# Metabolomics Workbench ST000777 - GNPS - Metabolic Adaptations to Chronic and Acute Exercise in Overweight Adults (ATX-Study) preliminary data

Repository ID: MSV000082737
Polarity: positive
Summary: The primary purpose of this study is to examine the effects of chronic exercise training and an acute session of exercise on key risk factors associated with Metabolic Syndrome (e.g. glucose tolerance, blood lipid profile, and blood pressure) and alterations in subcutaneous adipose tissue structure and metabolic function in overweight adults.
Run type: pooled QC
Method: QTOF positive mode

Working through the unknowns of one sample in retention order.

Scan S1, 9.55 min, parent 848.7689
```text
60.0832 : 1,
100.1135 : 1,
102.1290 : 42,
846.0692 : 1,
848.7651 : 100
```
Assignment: Best ion formula, uncertain: C53H102NO6+.

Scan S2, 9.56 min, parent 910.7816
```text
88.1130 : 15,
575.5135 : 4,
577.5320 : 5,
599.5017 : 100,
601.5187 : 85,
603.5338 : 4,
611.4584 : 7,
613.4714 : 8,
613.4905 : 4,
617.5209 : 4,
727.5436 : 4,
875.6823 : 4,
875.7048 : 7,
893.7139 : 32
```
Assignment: Best ion formula, uncertain: C58H104NO6+. Likely class: Glycerolipids.
Peak formulas, by exact mass: 601.5187 C39H69O4+ | 599.5017 C39H67O4+ | 577.5320 C41H69O+

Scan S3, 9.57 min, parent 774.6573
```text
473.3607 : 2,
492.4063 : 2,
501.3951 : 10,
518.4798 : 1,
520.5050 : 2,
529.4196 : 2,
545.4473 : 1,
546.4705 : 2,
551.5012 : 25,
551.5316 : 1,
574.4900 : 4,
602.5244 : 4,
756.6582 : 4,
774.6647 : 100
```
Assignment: Ion C48H88NO6+, likely [M+NH4]+ of C48H84O6; structure open. Likely class: Glycerolipids.
Possible structures for C48H84O6 [M+NH4]+ (probability): CCCCCCCCCCCCCCCC(=O)OCC(COC(=O)CCCCCCCCCCCCCCC)OC(=O)C(C)c1ccc(CC(C)C)cc1 (0.30) | CCCCCCCCCCCCCCCC(=O)OCC(COC(=O)C(C)c1ccc(CC(C)C)cc1)OC(=O)CCCCCCCCCCCCCCC (in silico) (0.05) | none of these (0.65)
Peak formulas, by exact mass: 774.6647 C48H88NO6+ precursor | 602.5244 C39H70O4+• | 551.5012 C35H67O4+ | 546.4705 C31H64NO6+ | 518.4798 C30H64NO5+ | 501.3951 C32H53O4+ | 492.4063 C30H54NO4+ | 473.3607 C30H49O4+

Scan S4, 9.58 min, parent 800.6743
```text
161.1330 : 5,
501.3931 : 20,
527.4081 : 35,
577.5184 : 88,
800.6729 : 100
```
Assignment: Best ion formula, uncertain: C50H90NO6+.
Peak formulas, by exact mass: 800.6729 C50H90NO6+ precursor | 577.5184 C37H69O4+ | 527.4081 C34H55O4+ | 501.3931 C32H53O4+ | 161.1330 C12H17+

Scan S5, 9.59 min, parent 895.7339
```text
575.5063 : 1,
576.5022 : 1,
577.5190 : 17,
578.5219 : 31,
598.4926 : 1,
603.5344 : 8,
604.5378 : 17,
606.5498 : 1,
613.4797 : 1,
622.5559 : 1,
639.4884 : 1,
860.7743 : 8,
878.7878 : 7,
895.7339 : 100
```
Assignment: Best ion formula, uncertain: C55H100NaO7+.

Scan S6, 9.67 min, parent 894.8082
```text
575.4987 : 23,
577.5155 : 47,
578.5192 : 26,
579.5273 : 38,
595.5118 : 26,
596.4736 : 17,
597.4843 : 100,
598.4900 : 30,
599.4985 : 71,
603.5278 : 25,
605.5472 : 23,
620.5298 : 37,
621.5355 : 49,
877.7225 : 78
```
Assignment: Best ion formula, uncertain: C55H108NO7+. This scan alone may not settle the call.

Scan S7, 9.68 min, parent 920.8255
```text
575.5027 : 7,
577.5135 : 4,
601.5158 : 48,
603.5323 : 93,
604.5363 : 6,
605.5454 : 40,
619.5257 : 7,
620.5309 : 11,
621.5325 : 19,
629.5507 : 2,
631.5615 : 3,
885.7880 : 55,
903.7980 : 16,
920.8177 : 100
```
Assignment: Losses from the precursor: NH3 to 903.7980, H2O + NH3 to 885.7880. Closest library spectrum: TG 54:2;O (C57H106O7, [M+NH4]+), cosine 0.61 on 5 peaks; too weak to name it.

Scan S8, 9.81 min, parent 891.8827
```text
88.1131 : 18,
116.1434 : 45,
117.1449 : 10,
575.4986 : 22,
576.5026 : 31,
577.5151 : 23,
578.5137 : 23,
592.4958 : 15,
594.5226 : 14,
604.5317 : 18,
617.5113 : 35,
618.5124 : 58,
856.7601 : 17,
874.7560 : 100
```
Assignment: Fragments with one fitting formula: 116.1434 C7H18N+, 88.1131 C5H14N+.

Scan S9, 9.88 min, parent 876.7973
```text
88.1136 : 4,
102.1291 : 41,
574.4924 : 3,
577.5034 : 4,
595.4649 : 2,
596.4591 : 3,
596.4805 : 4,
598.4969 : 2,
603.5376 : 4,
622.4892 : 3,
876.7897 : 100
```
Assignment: Best ion formula, uncertain: C55H106NO6+. This scan alone may not settle the call.

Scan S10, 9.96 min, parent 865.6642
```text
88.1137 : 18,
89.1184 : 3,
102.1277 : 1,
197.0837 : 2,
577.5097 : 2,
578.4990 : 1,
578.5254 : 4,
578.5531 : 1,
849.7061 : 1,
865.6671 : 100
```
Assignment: The ion is C53H94KO6+. Another ion of the same compound would help confirm this.

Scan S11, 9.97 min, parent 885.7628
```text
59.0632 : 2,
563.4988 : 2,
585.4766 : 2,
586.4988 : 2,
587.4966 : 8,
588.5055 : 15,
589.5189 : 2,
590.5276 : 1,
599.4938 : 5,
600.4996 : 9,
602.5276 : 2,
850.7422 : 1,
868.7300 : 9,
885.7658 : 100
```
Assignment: Best ion formula, uncertain: C55H101N2O6+. Another ion of the same compound would help confirm this.
Peak formulas, by exact mass: 885.7658 C55H101N2O6+ precursor | 600.4996 C38H66NO4+ | 599.4938 C38H65NO4+• | 587.4966 C33H67N2O6+ | 586.4988 C38H66O4+• | 585.4766 C37H63NO4+• | 563.4988 C31H67N2O6+

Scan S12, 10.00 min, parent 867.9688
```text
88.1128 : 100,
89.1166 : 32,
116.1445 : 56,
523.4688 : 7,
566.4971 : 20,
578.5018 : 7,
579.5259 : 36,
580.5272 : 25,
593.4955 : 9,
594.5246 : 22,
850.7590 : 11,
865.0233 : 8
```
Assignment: Fragments with one fitting formula: 116.1445 C7H18N+, 88.1128 C5H14N+.

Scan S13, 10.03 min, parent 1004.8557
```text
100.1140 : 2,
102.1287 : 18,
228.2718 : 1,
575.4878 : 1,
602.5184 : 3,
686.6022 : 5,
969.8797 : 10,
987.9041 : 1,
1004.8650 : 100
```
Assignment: Best ion formula, uncertain: C65H114NO6+. This scan alone may not settle the call.
Peak formulas, by exact mass: 1004.8650 C65H114NO6+ precursor | 686.6022 C48H78O2+• | 602.5184 C38H68NO4+

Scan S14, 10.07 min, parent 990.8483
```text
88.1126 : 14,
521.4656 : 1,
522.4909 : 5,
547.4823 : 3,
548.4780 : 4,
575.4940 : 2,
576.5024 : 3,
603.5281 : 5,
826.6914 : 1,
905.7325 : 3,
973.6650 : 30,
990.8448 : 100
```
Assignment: Best ion formula, uncertain: C64H112NO6+.

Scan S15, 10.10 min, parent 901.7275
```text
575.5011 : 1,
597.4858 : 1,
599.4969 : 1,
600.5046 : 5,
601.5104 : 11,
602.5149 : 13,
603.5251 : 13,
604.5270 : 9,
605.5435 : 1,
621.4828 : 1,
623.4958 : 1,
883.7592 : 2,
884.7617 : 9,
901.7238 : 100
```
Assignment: Best ion formula, uncertain: C57H98NaO6+. Another ion of the same compound would help confirm this.

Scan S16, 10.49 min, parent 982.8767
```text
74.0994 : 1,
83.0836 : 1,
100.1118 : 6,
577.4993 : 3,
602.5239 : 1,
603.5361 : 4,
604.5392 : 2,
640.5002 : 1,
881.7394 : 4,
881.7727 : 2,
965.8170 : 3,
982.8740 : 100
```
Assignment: Best ion formula, uncertain: C63H116NO6+.

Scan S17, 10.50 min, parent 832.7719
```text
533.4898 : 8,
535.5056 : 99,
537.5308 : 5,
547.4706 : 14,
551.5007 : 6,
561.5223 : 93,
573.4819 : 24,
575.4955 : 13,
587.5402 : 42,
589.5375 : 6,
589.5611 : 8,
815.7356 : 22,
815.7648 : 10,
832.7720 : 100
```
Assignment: Best ion formula, uncertain: C53H102NO5+.
Peak formulas, by exact mass: 832.7720 C53H102NO5+ precursor | 587.5402 C39H71O3+ | 575.4955 C36H65NO4+• | 561.5223 C37H69O3+ | 551.5007 C35H67O4+ | 547.4706 C35H63O4+ | 535.5056 C35H67O3+ | 533.4898 C35H65O3+

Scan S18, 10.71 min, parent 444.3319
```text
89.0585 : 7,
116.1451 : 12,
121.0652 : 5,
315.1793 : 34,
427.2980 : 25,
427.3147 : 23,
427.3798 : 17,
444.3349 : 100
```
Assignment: Best ion formula, uncertain: C24H46NO6+. This spectrum alone may not be enough to confirm it.

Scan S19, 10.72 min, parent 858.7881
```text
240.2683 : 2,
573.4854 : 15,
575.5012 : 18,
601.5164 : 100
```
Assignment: Best ion formula, uncertain: C55H104NO5+.
Peak formulas, by exact mass: 601.5164 C39H69O4+ | 575.5012 C37H67O4+ | 573.4854 C37H65O4+

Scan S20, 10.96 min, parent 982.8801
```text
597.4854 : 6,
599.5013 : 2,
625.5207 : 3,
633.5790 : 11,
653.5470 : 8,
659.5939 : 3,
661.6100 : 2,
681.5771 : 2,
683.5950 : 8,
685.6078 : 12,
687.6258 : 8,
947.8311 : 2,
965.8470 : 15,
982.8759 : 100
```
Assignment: The ion is C63H116NO6+. Likely class: Glycerolipids.
Peak formulas, by exact mass: 982.8759 C63H116NO6+ precursor | 687.6258 C45H83O4+ | 683.5950 C45H79O4+ | 661.6100 C43H81O4+ | 659.5939 C43H79O4+ | 653.5470 C43H73O4+ | 633.5790 C41H77O4+ | 625.5207 C41H69O4+ | 599.5013 C39H67O4+ | 597.4854 C39H65O4+

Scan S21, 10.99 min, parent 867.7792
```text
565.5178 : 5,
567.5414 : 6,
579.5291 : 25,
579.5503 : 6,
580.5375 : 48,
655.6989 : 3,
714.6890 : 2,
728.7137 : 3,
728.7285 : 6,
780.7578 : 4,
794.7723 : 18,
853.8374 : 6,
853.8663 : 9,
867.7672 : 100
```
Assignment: The ion is C55H104NaO5+. Another ion of the same compound would help confirm this.

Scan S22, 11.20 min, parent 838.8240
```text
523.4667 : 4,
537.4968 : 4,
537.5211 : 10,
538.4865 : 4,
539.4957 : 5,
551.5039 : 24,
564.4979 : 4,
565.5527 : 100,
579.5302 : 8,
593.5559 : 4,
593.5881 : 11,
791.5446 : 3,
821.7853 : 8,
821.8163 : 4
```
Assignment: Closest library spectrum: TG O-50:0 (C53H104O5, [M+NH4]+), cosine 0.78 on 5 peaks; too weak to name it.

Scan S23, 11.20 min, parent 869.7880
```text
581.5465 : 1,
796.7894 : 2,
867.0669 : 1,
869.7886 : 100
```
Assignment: Best ion formula, uncertain: C55H106NaO5+.

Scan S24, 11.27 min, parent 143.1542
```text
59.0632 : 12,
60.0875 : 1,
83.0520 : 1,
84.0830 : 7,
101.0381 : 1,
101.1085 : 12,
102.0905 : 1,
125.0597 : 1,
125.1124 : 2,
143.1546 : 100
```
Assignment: Best ion formula, uncertain: C8H19N2+. Another ion of the same compound would help confirm this.

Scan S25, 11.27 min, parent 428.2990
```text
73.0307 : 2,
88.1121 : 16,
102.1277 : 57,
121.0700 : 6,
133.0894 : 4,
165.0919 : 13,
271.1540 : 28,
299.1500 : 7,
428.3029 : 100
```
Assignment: Formula candidates: C23H42NO6+ (score 0.63, explains 81%). Assuming C23H42NO6+: main product ions: 299.1500 C15H23O6+, 271.1540 C14H23O5+, 165.0919 C10H13O2+, 102.1277 C6H16N+, 88.1121 C5H14N+.

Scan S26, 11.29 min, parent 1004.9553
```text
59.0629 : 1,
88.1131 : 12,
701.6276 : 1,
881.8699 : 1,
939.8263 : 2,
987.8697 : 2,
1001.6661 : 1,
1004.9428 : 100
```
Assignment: Best ion formula, uncertain: C64H126NO6+. Likely class: Glycerolipids. This scan alone may not settle the call.

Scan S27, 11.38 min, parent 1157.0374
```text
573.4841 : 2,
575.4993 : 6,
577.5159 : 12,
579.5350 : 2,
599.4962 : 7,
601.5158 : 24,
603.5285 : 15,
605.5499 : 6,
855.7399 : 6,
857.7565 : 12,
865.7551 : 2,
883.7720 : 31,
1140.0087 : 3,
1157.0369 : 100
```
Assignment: Ion C73H138NO8+, likely [M+NH4]+ of C73H134O8; structure open.

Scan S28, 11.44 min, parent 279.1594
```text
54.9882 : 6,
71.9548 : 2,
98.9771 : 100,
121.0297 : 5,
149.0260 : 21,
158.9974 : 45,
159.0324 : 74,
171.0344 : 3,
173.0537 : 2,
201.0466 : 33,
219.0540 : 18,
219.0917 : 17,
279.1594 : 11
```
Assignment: Likely calcium adduct ion: CaC10H27N2O4+.

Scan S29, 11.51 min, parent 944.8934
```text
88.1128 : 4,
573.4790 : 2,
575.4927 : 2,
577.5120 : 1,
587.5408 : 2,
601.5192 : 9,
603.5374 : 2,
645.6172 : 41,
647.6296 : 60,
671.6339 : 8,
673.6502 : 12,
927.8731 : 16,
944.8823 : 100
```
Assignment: Best ion formula, uncertain: C61H118NO5+. Likely class: Glycerolipids.
Peak formulas, by exact mass: 927.8731 C61H115O5+ (loss of NH3) | 673.6502 C45H85O3+ | 671.6339 C45H83O3+ | 645.6172 C43H81O3+
